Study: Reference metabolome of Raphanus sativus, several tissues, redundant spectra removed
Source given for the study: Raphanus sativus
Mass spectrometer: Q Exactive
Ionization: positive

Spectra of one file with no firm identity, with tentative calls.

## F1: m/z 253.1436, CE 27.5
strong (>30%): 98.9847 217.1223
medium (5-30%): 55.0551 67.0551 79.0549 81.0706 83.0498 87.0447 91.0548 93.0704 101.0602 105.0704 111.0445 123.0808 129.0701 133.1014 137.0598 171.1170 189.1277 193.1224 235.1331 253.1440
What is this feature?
Ion formula probably C14H21O4+. The call may need more than this one scan.
Annotated peaks: m/z 55.0551 C4H7+ loss of C10H14O4 | m/z 67.0551 C5H7+ loss of C9H14O4 | m/z 79.0549 C6H7+ loss of C8H14O4 | m/z 81.0706 C6H9+ loss of C8H12O4 | m/z 83.0498 C5H7O+ loss of C9H14O3 | m/z 87.0447 C4H7O2+ loss of C10H14O2 | m/z 91.0548 C7H7+ loss of C7H14O4 | m/z 93.0704 C7H9+ loss of C7H12O4 | m/z 101.0602 C5H9O2+ loss of C9H12O2 | m/z 105.0704 C8H9+ loss of C6H12O4 | m/z 111.0445 C6H7O2+ loss of C8H14O2 | m/z 123.0808 C8H11O+ loss of C6H10O3 | m/z 129.0701 C10H9+ loss of C4H12O4 | m/z 133.1014 C10H13+ loss of C4H8O4 | m/z 137.0598 C8H9O2+ loss of C6H12O2 | m/z 171.1170 C13H15+ loss of CH6O4 | m/z 189.1277 C13H17O+ loss of CH2O2 + H2O | m/z 193.1224 C12H17O2+ loss of C2H4O2 | m/z 217.1223 C14H17O2+ loss of 2 H2O | m/z 235.1331 C14H19O3+ loss of H2O | m/z 253.1440 C14H21O4+ (precursor)

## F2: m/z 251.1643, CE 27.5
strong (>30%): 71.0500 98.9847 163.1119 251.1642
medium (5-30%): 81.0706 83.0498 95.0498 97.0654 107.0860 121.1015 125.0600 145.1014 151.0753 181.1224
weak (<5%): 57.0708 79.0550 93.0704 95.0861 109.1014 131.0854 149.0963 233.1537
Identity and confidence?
Ion C15H23O3+, likely [M+H]+ of C15H22O3; structure open.
Annotated peaks: m/z 71.0500 C4H7O+ loss of C11H16O2 | m/z 79.0550 C6H7+ loss of C9H16O3 | m/z 81.0706 C6H9+ loss of C9H14O3 | m/z 83.0498 C5H7O+ loss of C10H16O2 | m/z 93.0704 C7H9+ loss of C8H14O3 | m/z 95.0498 C6H7O+ loss of C9H16O2 | m/z 95.0861 C7H11+ loss of C8H12O3 | m/z 97.0654 C6H9O+ loss of C9H14O2 | m/z 107.0860 C8H11+ loss of C7H12O3 | m/z 121.1015 C9H13+ loss of C6H10O3 | m/z 125.0600 C7H9O2+ loss of C8H14O | m/z 131.0854 C10H11+ loss of C5H12O3 | m/z 145.1014 C11H13+ loss of C4H10O3 | m/z 149.0963 C10H13O+ loss of C5H10O2 | m/z 151.0753 C9H11O2+ loss of C6H12O | m/z 163.1119 C11H15O+ loss of C4H8O2 | m/z 181.1224 C11H17O2+ loss of C4H6O | m/z 233.1537 C15H21O2+ loss of H2O | m/z 251.1642 C15H23O3+ (precursor)

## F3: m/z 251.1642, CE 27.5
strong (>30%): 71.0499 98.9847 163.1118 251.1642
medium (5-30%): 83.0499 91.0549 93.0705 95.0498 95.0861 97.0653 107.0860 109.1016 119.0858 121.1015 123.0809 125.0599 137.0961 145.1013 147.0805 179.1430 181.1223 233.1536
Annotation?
Ion C15H23O3+, likely [M+H]+ of C15H22O3; structure open.
Annotated peaks: m/z 71.0499 C4H7O+ loss of C11H16O2 | m/z 83.0499 C5H7O+ loss of C10H16O2 | m/z 91.0549 C7H7+ loss of C8H16O3 | m/z 93.0705 C7H9+ loss of C8H14O3 | m/z 95.0498 C6H7O+ loss of C9H16O2 | m/z 95.0861 C7H11+ loss of C8H12O3 | m/z 97.0653 C6H9O+ loss of C9H14O2 | m/z 107.0860 C8H11+ loss of C7H12O3 | m/z 109.1016 C8H13+ loss of C7H10O3 | m/z 119.0858 C9H11+ loss of C6H12O3 | m/z 121.1015 C9H13+ loss of C6H10O3 | m/z 123.0809 C8H11O+ loss of C7H12O2 | m/z 125.0599 C7H9O2+ loss of C8H14O | m/z 137.0961 C9H13O+ loss of C6H10O2 | m/z 145.1013 C11H13+ loss of C4H10O3 | m/z 147.0805 C10H11O+ loss of C5H12O2 | m/z 163.1118 C11H15O+ loss of C4H8O2 | m/z 179.1430 C12H19O+ loss of C3H4O2 | m/z 181.1223 C11H17O2+ loss of C4H6O | m/z 233.1536 C15H21O2+ loss of H2O | m/z 251.1642 C15H23O3+ (precursor)

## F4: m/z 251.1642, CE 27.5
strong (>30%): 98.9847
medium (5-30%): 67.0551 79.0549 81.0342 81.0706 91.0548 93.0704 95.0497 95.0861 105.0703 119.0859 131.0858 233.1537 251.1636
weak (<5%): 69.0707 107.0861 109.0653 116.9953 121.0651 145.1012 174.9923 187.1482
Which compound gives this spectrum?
The ion is C15H23O3+. Much of the strong signal is not assigned to this ion.

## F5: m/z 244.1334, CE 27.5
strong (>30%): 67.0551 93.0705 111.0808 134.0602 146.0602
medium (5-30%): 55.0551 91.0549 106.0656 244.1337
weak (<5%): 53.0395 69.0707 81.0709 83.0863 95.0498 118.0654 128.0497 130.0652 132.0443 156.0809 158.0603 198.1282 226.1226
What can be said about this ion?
Ion C15H18NO2+, likely [M+H]+ of C15H17NO2; structure open.
Annotated peaks: m/z 55.0551 C4H7+ loss of C11H11NO2 | m/z 67.0551 C5H7+ loss of C10H11NO2 | m/z 91.0549 C7H7+ loss of C8H11NO2 | m/z 93.0705 C7H9+ loss of C8H9NO2 | m/z 95.0498 C6H7O+ loss of C9H11NO | m/z 106.0656 C7H8N+ loss of C8H10O2 | m/z 111.0808 C7H11O+ loss of C8H7NO | m/z 132.0443 C8H6NO+ loss of C7H12O | m/z 134.0602 C8H8NO+ loss of C7H10O | m/z 146.0602 C9H8NO+ loss of C6H10O | m/z 156.0809 C11H10N+ loss of C4H8O2 | m/z 198.1282 C14H16N+ loss of CH2O2 | m/z 244.1337 C15H18NO2+ (precursor)

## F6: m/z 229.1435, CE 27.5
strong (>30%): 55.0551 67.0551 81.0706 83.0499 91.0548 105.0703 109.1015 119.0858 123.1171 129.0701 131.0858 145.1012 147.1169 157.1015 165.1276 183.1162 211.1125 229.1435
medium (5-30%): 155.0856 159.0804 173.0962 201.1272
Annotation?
Likely the lipid FA 12:2;O2 (C12H20O4, [M+H]+).
Annotated peaks: m/z 55.0551 C4H7+ loss of C8H14O4 | m/z 67.0551 C5H7+ loss of C7H14O4 | m/z 81.0706 C6H9+ loss of C6H12O4 | m/z 83.0499 C5H7O+ loss of C7H14O3 | m/z 91.0548 C7H7+ loss of C5H14O4 | m/z 105.0703 C8H9+ loss of C4H12O4 | m/z 109.1015 C8H13+ loss of C4H8O4 | m/z 119.0858 C9H11+ loss of C3H10O4 | m/z 123.1171 C9H15+ loss of C3H6O4 | m/z 129.0701 C10H9+ loss of C2H12O4 | m/z 131.0858 C10H11+ loss of C2H10O4 | m/z 145.1012 C11H13+ loss of CH8O4 | m/z 147.1169 C11H15+ loss of CH6O4 | m/z 157.1015 C12H13+ loss of H8O4 | m/z 159.0804 C11H11O+ loss of CH10O3 | m/z 165.1276 C11H17O+ loss of CH2O2 + H2O | m/z 229.1435 C12H21O4+ (precursor)

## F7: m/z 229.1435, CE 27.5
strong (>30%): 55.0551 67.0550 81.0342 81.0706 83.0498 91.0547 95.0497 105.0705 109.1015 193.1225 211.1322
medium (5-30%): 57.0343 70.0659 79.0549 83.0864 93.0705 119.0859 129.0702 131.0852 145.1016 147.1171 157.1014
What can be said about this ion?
Losses from the precursor: 2 H2O to 193.1225, C6H10O4 to 83.0864. By mass alone: 109.1015 C8H13+, 95.0497 C6H7O+, 93.0705 C7H9+, 83.0498 C5H7O+, 81.0706 C6H9+. Formula: undetermined. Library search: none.

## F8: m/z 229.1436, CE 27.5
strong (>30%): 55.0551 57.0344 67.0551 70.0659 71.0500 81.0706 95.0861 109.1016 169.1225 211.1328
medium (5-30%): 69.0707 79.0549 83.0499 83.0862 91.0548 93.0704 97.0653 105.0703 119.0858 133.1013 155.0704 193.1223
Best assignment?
Losses from the precursor: H2O to 211.1328, 2 H2O to 193.1223, C2H4O2 to 169.1225, C6H10O4 to 83.0862. By mass alone: 169.1225 C10H17O2+, 155.0704 C8H11O3+, 109.1016 C8H13+, 97.0653 C6H9O+, 95.0861 C7H11+, 93.0704 C7H9+, 83.0862 C6H11+. Formula: undetermined. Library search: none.

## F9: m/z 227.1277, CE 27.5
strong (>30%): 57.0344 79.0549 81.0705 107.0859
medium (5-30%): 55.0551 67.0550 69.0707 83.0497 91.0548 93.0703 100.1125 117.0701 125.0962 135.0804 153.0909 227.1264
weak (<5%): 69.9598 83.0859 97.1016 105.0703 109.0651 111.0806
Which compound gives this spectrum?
Ion C12H19O4+, likely [M+H]+ of C12H18O4; structure open.
Annotated peaks: m/z 55.0551 C4H7+ loss of C8H12O4 | m/z 57.0344 C3H5O+ loss of C9H14O3 | m/z 67.0550 C5H7+ loss of C7H12O4 | m/z 69.0707 C5H9+ loss of C7H10O4 | m/z 79.0549 C6H7+ loss of C6H12O4 | m/z 81.0705 C6H9+ loss of C6H10O4 | m/z 83.0497 C5H7O+ loss of C7H12O3 | m/z 83.0859 C6H11+ loss of C6H8O4 | m/z 91.0548 C7H7+ loss of C5H12O4 | m/z 93.0703 C7H9+ loss of C5H10O4 | m/z 97.1016 C7H13+ loss of C5H6O4 | m/z 107.0859 C8H11+ loss of C4H8O4 | m/z 111.0806 C7H11O+ loss of C5H8O3 | m/z 117.0701 C9H9+ loss of C3H10O4 | m/z 125.0962 C8H13O+ loss of C4H6O3 | m/z 135.0804 C9H11O+ loss of C3H8O3 | m/z 153.0909 C9H13O2+ loss of C3H6O2 | m/z 227.1264 C12H19O4+ (precursor)

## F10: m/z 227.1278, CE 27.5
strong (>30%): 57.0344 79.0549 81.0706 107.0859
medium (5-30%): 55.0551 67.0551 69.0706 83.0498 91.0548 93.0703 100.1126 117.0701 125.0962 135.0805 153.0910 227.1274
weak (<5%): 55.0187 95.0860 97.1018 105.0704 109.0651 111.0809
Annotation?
Ion C12H19O4+, likely [M+H]+ of C12H18O4; structure open.
Annotated peaks: m/z 55.0187 C3H3O+ loss of C9H16O3 | m/z 55.0551 C4H7+ loss of C8H12O4 | m/z 57.0344 C3H5O+ loss of C9H14O3 | m/z 67.0551 C5H7+ loss of C7H12O4 | m/z 69.0706 C5H9+ loss of C7H10O4 | m/z 79.0549 C6H7+ loss of C6H12O4 | m/z 81.0706 C6H9+ loss of C6H10O4 | m/z 83.0498 C5H7O+ loss of C7H12O3 | m/z 91.0548 C7H7+ loss of C5H12O4 | m/z 93.0703 C7H9+ loss of C5H10O4 | m/z 97.1018 C7H13+ loss of C5H6O4 | m/z 107.0859 C8H11+ loss of C4H8O4 | m/z 109.0651 C7H9O+ loss of C5H10O3 | m/z 111.0809 C7H11O+ loss of C5H8O3 | m/z 117.0701 C9H9+ loss of C3H10O4 | m/z 125.0962 C8H13O+ loss of C4H6O3 | m/z 135.0805 C9H11O+ loss of C3H8O3 | m/z 153.0910 C9H13O2+ loss of C3H6O2 | m/z 227.1274 C12H19O4+ (precursor)

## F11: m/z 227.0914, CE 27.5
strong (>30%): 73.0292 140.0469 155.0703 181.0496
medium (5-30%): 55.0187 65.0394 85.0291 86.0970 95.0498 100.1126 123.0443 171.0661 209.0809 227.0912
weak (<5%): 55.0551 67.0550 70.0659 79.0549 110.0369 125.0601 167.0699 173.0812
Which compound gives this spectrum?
[M+H]+ of C11H14O5; best candidate, uncertain: COc1cc(C(=O)CCO)cc(OC)c1O.
Annotated peaks: m/z 55.0187 C3H3O+ loss of C8H12O4 | m/z 55.0551 C4H7+ loss of C7H8O5 | m/z 65.0394 C5H5+ loss of C6H10O5 | m/z 67.0550 C5H7+ loss of C6H8O5 | m/z 73.0292 C3H5O2+ loss of C8H10O3 | m/z 85.0291 C4H5O2+ loss of C7H10O3 | m/z 95.0498 C6H7O+ loss of C5H8O4 | m/z 123.0443 C7H7O2+ loss of C4H8O3 | m/z 140.0469 C7H8O3+• | m/z 155.0703 C8H11O3+ loss of C3H4O2 | m/z 171.0661 C8H11O4+ loss of C3H4O | m/z 173.0812 C8H13O4+ loss of C3H2O | m/z 181.0496 C9H9O4+ loss of C2H6O | m/z 209.0809 C11H13O4+ loss of H2O | m/z 227.0912 C11H15O5+ (precursor)
Chance of each structure for C11H14O5 [M+H]+: 0.67 COc1cc(C(=O)CCO)cc(OC)c1O | 0.33 something else

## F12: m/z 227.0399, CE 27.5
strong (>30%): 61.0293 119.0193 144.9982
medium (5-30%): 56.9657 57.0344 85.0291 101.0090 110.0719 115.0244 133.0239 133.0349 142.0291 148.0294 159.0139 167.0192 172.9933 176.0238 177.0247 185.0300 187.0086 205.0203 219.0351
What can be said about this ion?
Losses from the precursor: C2H4O2 to 167.0192. Formula: undetermined. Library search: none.

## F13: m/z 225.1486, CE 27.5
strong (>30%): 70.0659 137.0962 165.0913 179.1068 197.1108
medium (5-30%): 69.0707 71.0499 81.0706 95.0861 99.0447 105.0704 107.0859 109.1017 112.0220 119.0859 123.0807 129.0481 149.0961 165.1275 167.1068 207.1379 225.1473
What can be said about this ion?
Losses from the precursor: H2O to 207.1379, C2H6O to 179.1068, C2H4O2 to 165.1275. By mass alone: 165.1275 C11H17O+, 165.0913 C10H13O2+, 149.0961 C10H13O+, 137.0962 C9H13O+, 123.0807 C8H11O+, 119.0859 C9H11+, 109.1017 C8H13+, 107.0859 C8H11+, 105.0704 C8H9+, 99.0447 C5H7O2+, 95.0861 C7H11+. Formula: undetermined. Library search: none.

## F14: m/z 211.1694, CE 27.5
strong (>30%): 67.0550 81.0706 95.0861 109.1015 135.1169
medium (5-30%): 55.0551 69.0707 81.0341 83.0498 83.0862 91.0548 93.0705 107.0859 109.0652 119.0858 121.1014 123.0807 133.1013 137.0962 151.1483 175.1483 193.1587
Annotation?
Ion C13H23O2+, likely [M+H]+ of C13H22O2; structure open.
Annotated peaks: m/z 55.0551 C4H7+ loss of C9H16O2 | m/z 67.0550 C5H7+ loss of C8H16O2 | m/z 69.0707 C5H9+ loss of C8H14O2 | m/z 81.0341 C5H5O+ loss of C8H18O | m/z 81.0706 C6H9+ loss of C7H14O2 | m/z 83.0498 C5H7O+ loss of C8H16O | m/z 83.0862 C6H11+ loss of C7H12O2 | m/z 91.0548 C7H7+ loss of C6H16O2 | m/z 93.0705 C7H9+ loss of C6H14O2 | m/z 95.0861 C7H11+ loss of C6H12O2 | m/z 107.0859 C8H11+ loss of C5H12O2 | m/z 109.0652 C7H9O+ loss of C6H14O | m/z 109.1015 C8H13+ loss of C5H10O2 | m/z 121.1014 C9H13+ loss of C4H10O2 | m/z 123.0807 C8H11O+ loss of C5H12O | m/z 133.1013 C10H13+ loss of C3H10O2 | m/z 135.1169 C10H15+ loss of C3H8O2 | m/z 137.0962 C9H13O+ loss of C4H10O | m/z 151.1483 C11H19+ loss of C2H4O2 | m/z 175.1483 C13H19+ loss of 2 H2O | m/z 193.1587 C13H21O+ loss of H2O

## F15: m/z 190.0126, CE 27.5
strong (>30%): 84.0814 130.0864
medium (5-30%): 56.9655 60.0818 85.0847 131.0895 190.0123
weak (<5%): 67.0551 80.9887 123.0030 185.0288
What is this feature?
Formula: undetermined. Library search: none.

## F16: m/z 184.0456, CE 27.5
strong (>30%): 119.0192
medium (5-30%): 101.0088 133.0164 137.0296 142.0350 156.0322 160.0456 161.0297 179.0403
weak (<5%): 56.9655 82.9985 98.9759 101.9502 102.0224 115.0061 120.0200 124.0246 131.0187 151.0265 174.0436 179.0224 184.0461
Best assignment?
Probably not a sample metabolite as such: magnesium adduct ion, MgC6H10NO4+.

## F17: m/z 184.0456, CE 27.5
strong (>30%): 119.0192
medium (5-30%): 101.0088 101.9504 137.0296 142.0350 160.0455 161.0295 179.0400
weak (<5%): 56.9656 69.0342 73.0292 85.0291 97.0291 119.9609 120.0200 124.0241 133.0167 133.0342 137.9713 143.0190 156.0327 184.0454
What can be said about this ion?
Probably not a sample metabolite as such: magnesium adduct ion, MgC6H10NO4+.

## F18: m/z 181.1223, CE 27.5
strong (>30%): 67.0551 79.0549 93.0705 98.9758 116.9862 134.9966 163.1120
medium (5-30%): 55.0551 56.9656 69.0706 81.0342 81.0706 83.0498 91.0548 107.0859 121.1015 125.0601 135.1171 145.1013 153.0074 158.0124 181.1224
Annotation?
Ion C11H17O2+, likely [M+H]+ of C11H16O2; structure open.
Annotated peaks: m/z 55.0551 C4H7+ loss of C7H10O2 | m/z 67.0551 C5H7+ loss of C6H10O2 | m/z 69.0706 C5H9+ loss of C6H8O2 | m/z 79.0549 C6H7+ loss of C5H10O2 | m/z 81.0342 C5H5O+ loss of C6H12O | m/z 81.0706 C6H9+ loss of C5H8O2 | m/z 83.0498 C5H7O+ loss of C6H10O | m/z 91.0548 C7H7+ loss of C4H10O2 | m/z 93.0705 C7H9+ loss of C4H8O2 | m/z 107.0859 C8H11+ loss of C3H6O2 | m/z 121.1015 C9H13+ loss of C2H4O2 | m/z 125.0601 C7H9O2+ loss of C4H8 | m/z 135.1171 C10H15+ loss of CH2O2 | m/z 145.1013 C11H13+ loss of 2 H2O | m/z 163.1120 C11H15O+ loss of H2O | m/z 181.1224 C11H17O2+ (precursor)
Chance of each structure for C11H16O2 [M+H]+: 0.09 Dihydroactinidiolide, CC1(C)CCCC2(C)OC(=O)C=C12 | 0.07 4-(4-methylpent-3-enyl)-2,3-dihydropyran-6-one, CC(C)=CCCC1=CC(=O)OCC1 | 0.05 3-hexyl-5-methylidenefuran-2-one, C=C1C=C(CCCCCC)C(=O)O1 | 0.79 something else

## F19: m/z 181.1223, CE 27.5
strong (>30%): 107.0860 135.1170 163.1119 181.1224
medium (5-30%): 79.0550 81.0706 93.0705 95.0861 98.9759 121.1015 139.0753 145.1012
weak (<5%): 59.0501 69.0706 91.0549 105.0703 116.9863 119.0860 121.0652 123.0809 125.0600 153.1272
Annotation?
[M+H]+ of C11H16O2, probably Dihydroactinidiolide, CC1(C)CCCC2(C)OC(=O)C=C12. Likely class: Benzofurans.
Annotated peaks: m/z 59.0501 C3H7O+ loss of C8H10O | m/z 69.0706 C5H9+ loss of C6H8O2 | m/z 79.0550 C6H7+ loss of C5H10O2 | m/z 81.0706 C6H9+ loss of C5H8O2 | m/z 91.0549 C7H7+ loss of C4H10O2 | m/z 93.0705 C7H9+ loss of C4H8O2 | m/z 95.0861 C7H11+ loss of C4H6O2 | m/z 105.0703 C8H9+ loss of C3H8O2 | m/z 107.0860 C8H11+ loss of C3H6O2 | m/z 119.0860 C9H11+ loss of C2H6O2 | m/z 121.0652 C8H9O+ loss of C3H8O | m/z 121.1015 C9H13+ loss of C2H4O2 | m/z 123.0809 C8H11O+ loss of C3H6O | m/z 125.0600 C7H9O2+ loss of C4H8 | m/z 135.1170 C10H15+ loss of CH2O2 | m/z 139.0753 C8H11O2+ loss of C3H6 | m/z 145.1012 C11H13+ loss of 2 H2O | m/z 153.1272 C10H17O+ loss of CO | m/z 163.1119 C11H15O+ loss of H2O | m/z 181.1224 C11H17O2+ (precursor)
Chance of each structure for C11H16O2 [M+H]+: 0.83 Dihydroactinidiolide, CC1(C)CCCC2(C)OC(=O)C=C12 | 0.17 something else

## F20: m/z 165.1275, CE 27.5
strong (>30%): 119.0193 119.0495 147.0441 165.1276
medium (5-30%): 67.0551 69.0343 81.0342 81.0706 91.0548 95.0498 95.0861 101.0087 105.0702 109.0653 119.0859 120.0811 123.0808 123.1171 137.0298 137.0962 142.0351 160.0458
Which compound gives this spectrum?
Losses from the precursor: C2H2O to 123.1171, C3H6 to 123.0808, C2H6O to 119.0859, C4H8 to 109.0653. By mass alone: 137.0962 C9H13O+, 123.1171 C9H15+, 123.0808 C8H11O+, 120.0811 C8H10N+, 119.0859 C9H11+, 109.0653 C7H9O+, 105.0702 C8H9+, 95.0861 C7H11+, 95.0498 C6H7O+, 91.0548 C7H7+, 81.0342 C5H5O+. Commonly read as 120.0811 (phenylalanine immonium), 91.0548 (benzyl or tropylium), though other structures fit. Formula: undetermined. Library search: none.

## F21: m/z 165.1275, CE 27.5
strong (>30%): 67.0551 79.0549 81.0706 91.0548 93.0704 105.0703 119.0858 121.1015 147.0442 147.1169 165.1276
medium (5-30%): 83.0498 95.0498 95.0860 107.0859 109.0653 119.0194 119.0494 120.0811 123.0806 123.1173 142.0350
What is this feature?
Losses from the precursor: H2O to 147.1169, C2H6O to 119.0858, C4H8 to 109.0653. By mass alone: 147.1169 C11H15+, 123.1173 C9H15+, 123.0806 C8H11O+, 121.1015 C9H13+, 120.0811 C8H10N+, 119.0858 C9H11+, 109.0653 C7H9O+, 107.0859 C8H11+, 105.0703 C8H9+, 95.0860 C7H11+, 95.0498 C6H7O+, 93.0704 C7H9+, 91.0548 C7H7+, 83.0498 C5H7O+. Commonly read as 91.0548 (benzyl or tropylium), though other structures fit. Formula: undetermined. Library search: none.

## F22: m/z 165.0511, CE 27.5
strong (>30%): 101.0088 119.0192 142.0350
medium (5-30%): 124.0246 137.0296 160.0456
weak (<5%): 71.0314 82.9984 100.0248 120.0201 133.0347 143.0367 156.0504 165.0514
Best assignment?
Probably not a sample metabolite as such: magnesium adduct ion, MgC6H9N2O2+.
